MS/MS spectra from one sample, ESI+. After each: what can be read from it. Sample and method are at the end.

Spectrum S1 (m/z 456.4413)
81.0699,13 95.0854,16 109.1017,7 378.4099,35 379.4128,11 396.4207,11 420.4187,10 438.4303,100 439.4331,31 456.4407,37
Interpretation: Likely the lipid Cer 28:0;O2 (C28H57NO3, [M+H]+). (p = 0.85). RT 19.3 min.
Annotated peaks: 456.4407 = precursor; 438.4303 = C28H56NO2+ (H2O lost); 420.4187 = C28H54NO+ (2 H2O lost); 396.4207 = C26H54NO+ (C2H4O2 lost); 378.4099 = C26H52N+ (C2H6O3 lost); 109.1017 = C8H13+; 95.0854 = C7H11+; 81.0699 = C6H9+

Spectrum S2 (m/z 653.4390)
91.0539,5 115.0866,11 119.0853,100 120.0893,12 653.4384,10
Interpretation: Ion formula probably C40H61O7+. Another ion of the same compound would help confirm this. (p = 0.73). RT 19.4 min.
Annotated peaks: 653.4384 = precursor; 119.0853 = C9H11+; 91.0539 = C7H7+

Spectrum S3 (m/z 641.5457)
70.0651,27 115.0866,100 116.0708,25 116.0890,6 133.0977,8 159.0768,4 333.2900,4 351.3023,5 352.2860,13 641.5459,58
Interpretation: Likely formula C37H72N2O6 ([M+H]+, ion C37H73N2O6+). Class: Carboxylic acids and derivatives. (p = 0.84). RT 19.8 min.
Annotated peaks: 641.5459 = precursor; 352.2860 = C21H38NO3+; 159.0768 = C6H11N2O3+; 133.0977 = C5H13N2O2+; 116.0708 = C5H10NO2+; 115.0866 = C5H11N2O+; 70.0651 = C4H8N+

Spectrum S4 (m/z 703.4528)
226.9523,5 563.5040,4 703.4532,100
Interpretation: Ion formula probably C42H64NaO7+. Another ion of the same compound would help confirm this. RT 19.9 min.

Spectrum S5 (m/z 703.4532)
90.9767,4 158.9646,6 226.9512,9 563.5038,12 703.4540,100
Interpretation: Ion formula probably C42H64NaO7+. Another ion of the same compound would help confirm this. RT 19.9 min.

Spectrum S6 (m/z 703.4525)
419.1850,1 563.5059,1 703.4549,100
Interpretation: Ion formula probably C42H64NaO7+. Another ion of the same compound would help confirm this. RT 20.1 min.

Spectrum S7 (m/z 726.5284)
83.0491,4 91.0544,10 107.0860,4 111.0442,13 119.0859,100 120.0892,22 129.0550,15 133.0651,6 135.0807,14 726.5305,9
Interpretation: Fragments with one fitting formula: 119.0859 C9H11+, 91.0544 C7H7+. RT 20.1 min.

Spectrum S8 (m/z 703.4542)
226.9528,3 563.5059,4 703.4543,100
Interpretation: Ion formula probably C42H64NaO7+. Another ion of the same compound would help confirm this. RT 20.1 min.

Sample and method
Organism or sample type: Burkholderia cenocepacia
Mass spectrometer: impact II
Sample metadata: medium: M9 minimal medium; strain: K56-2; method: positive mode, impact II; genotype: hmgA mutant (pyomelanin-producing)
Title: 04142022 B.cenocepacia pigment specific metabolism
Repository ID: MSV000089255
